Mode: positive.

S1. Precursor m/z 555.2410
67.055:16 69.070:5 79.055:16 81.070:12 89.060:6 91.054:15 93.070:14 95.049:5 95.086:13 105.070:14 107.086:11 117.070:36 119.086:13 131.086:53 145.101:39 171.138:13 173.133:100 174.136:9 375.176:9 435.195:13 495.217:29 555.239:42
Ion C25H40NaO12+, likely [M+Na]+ of C25H40O12; structure open. Another ion of the same compound would help confirm this. (p = 0.73). tR 5.5 min.
Peak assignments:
  67.055 C5H7+
  69.070 C5H9+
  79.055 C6H7+
  81.070 C6H9+
  89.060 C4H9O2+
  91.054 C7H7+
  93.070 C7H9+
  95.049 C6H7O+
  95.086 C7H11+
  105.070 C8H9+
  107.086 C8H11+
  117.070 C9H9+
  119.086 C9H11+
  131.086 C10H11+
  145.101 C11H13+
  171.138 C10H19O2+
  173.133 C13H17+
  555.239 C25H40NaO12+ (precursor)

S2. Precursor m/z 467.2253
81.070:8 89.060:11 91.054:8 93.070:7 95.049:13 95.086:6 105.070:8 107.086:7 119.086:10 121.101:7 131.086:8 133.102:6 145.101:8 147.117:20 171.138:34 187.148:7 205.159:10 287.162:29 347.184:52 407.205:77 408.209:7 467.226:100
Ion C22H36NaO9+, likely [M+Na]+ of C22H36O9; structure open. (p = 0.87). tR 5.5 min.
Peak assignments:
  81.070 C6H9+
  89.060 C4H9O2+
  91.054 C7H7+
  93.070 C7H9+
  95.049 C6H7O+
  95.086 C7H11+
  105.070 C8H9+
  107.086 C8H11+
  119.086 C9H11+
  121.101 C9H13+
  131.086 C10H11+
  145.101 C11H13+
  147.117 C11H15+
  171.138 C10H19O2+
  187.148 C14H19+
  205.159 C14H21O+
  287.162 C16H24NaO3+
  347.184 C18H28NaO5+
  407.205 C20H32NaO7+ loss of C2H4O2
  467.226 C22H36NaO9+ (precursor)

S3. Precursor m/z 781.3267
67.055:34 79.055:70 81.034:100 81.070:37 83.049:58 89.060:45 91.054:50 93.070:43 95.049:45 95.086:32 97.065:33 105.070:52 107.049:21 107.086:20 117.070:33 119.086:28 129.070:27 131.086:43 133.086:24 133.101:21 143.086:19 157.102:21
Tentative composition C36H54NaO17+. Another ion of the same compound would help confirm this. (p = 0.58). tR 5.5 min.
Peak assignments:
  67.055 C5H7+
  79.055 C6H7+
  81.034 C5H5O+
  81.070 C6H9+
  83.049 C5H7O+
  89.060 C4H9O2+
  91.054 C7H7+
  93.070 C7H9+
  95.049 C6H7O+
  95.086 C7H11+
  97.065 C6H9O+
  105.070 C8H9+
  107.049 C7H7O+
  107.086 C8H11+
  117.070 C9H9+
  119.086 C9H11+
  129.070 C10H9+
  131.086 C10H11+
  143.086 C11H11+
  157.102 C12H13+

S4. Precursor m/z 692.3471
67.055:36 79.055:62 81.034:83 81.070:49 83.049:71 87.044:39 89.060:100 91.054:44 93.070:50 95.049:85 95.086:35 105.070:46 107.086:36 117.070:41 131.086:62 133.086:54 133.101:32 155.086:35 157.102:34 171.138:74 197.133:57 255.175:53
Tentative composition C32H54NO15+. (p = 0.52). tR 5.5 min.
Peak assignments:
  67.055 C5H7+
  79.055 C6H7+
  81.034 C5H5O+
  81.070 C6H9+
  83.049 C5H7O+
  87.044 C4H7O2+
  89.060 C4H9O2+
  91.054 C7H7+
  93.070 C7H9+
  95.049 C6H7O+
  95.086 C7H11+
  105.070 C8H9+
  107.086 C8H11+
  117.070 C9H9+
  131.086 C10H11+
  155.086 C12H11+
  157.102 C12H13+
  171.138 C10H19O2+
  197.133 C15H17+
  255.175 C18H23O+

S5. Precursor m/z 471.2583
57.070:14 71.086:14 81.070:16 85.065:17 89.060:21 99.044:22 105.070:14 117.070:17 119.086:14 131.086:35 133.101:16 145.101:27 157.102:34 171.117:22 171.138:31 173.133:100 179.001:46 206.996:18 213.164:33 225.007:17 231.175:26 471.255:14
Tentative composition C24H39O9+. (p = 0.56). tR 5.5 min.
Peak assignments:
  57.070 C4H9+
  71.086 C5H11+
  81.070 C6H9+
  85.065 C5H9O+
  89.060 C4H9O2+
  99.044 C5H7O2+
  105.070 C8H9+
  117.070 C9H9+
  119.086 C9H11+
  131.086 C10H11+
  145.101 C11H13+
  157.102 C12H13+
  171.117 C13H15+
  171.138 C10H19O2+
  173.133 C13H17+
  213.164 C16H21+
  231.175 C16H23O+
  471.255 C24H39O9+ (precursor)

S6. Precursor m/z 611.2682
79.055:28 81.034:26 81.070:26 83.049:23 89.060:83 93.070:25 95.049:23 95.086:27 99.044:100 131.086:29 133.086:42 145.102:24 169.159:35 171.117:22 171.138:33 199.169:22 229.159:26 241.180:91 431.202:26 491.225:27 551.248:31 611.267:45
Tentative composition C28H44NaO13+. (p = 0.65). tR 5.5 min.
Peak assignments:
  79.055 C6H7+
  81.034 C5H5O+
  81.070 C6H9+
  83.049 C5H7O+
  89.060 C4H9O2+
  93.070 C7H9+
  95.049 C6H7O+
  95.086 C7H11+
  99.044 C5H7O2+
  131.086 C10H11+
  145.102 C11H13+
  169.159 C11H21O+
  171.117 C13H15+
  171.138 C10H19O2+
  199.169 C12H23O2+
  229.159 C16H21O+
  241.180 C14H25O3+
  491.225 C24H36NaO9+
  551.248 C26H40NaO11+ loss of C2H4O2
  611.267 C28H44NaO13+ (precursor)

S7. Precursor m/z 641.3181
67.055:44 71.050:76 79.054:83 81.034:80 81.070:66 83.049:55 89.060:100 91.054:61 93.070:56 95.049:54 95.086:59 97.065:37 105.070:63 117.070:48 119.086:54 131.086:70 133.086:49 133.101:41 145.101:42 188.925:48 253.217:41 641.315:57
Small ions: 145.101 C11H13+, 131.086 C10H11+, 119.086 C9H11+, 117.070 C9H9+, 105.070 C8H9+, 97.065 C6H9O+, 95.086 C7H11+, 95.049 C6H7O+, 93.070 C7H9+, 91.054 C7H7+, 89.060 C4H9O2+, 83.049 C5H7O+, 81.070 C6H9+, 81.034 C5H5O+, 79.054 C6H7+, 71.050 C4H7O+, 67.055 C5H7+. Candidate ion formulas, none certain: C32H49O13+ 0.17. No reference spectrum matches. tR 5.5 min.

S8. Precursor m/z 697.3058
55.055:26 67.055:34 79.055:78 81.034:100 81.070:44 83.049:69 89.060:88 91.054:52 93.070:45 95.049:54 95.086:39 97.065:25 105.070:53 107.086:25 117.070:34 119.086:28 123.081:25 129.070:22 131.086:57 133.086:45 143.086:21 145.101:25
Candidate ion formulas, none certain: C34H49O15+ 0.85. The first would be C34H48O15 as [M+H]+. Assuming C34H49O15+: peaks explained: 145.101 C11H13+, 143.086 C11H11+, 131.086 C10H11+, 129.070 C10H9+, 123.081 C8H11O+, 119.086 C9H11+, 117.070 C9H9+, 107.086 C8H11+, 105.070 C8H9+, 97.065 C6H9O+, 95.086 C7H11+, 95.049 C6H7O+, 93.070 C7H9+, 91.054 C7H7+, 89.060 C4H9O2+, 83.049 C5H7O+, 81.070 C6H9+, 81.034 C5H5O+, 79.055 C6H7+, 67.055 C5H7+, 55.055 C4H7+. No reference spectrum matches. tR 5.5 min.

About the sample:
Acquired on: Q Exactive
Study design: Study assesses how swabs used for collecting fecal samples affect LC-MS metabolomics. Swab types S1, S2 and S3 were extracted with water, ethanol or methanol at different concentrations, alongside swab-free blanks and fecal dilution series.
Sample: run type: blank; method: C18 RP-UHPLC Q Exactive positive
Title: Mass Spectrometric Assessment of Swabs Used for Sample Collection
